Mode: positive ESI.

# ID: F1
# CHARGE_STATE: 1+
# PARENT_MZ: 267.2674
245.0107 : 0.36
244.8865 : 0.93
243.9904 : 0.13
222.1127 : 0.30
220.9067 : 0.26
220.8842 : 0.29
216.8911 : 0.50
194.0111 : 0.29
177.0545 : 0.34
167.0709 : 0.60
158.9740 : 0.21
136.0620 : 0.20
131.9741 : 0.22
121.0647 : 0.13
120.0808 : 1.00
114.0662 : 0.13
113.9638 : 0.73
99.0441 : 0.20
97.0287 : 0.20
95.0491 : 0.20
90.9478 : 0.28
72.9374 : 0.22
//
Not annotated. RT 32 s.

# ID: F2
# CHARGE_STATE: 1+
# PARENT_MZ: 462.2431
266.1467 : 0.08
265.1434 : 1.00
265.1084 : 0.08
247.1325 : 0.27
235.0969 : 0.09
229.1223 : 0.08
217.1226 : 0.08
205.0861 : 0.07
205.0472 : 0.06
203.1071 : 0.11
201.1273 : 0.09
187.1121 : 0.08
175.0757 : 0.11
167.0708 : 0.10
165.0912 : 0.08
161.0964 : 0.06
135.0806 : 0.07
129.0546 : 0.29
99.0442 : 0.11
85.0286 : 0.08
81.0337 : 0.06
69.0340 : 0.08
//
Small ions: 167.0708 C9H11O3+, 129.0546 C6H9O3+, 99.0442 C5H7O2+, 85.0286 C4H5O2+, 81.0337 C5H5O+, 69.0340 C4H5O+. RT 90 s.

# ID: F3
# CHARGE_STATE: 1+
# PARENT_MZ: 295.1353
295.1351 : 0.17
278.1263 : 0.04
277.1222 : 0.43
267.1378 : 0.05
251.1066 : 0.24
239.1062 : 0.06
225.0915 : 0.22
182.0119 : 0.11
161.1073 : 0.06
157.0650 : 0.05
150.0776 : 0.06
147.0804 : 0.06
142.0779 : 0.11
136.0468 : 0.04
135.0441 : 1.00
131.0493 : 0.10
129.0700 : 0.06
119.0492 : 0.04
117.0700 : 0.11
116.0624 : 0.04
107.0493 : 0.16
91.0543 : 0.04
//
Small ions: 150.0776 C6H8N5+, 129.0700 C10H9+, 117.0700 C9H9+, 107.0493 C7H7O+. RT 98 s.

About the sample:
Species: Homo sapiens
Mass spectrometer: Q Exactive
Sample: clinical group: healthy; extract: ethanol-water (9:1); material: vagina; method: C18 positive ESI, Q Exactive
Project: Amerindians UrbanizationGradient
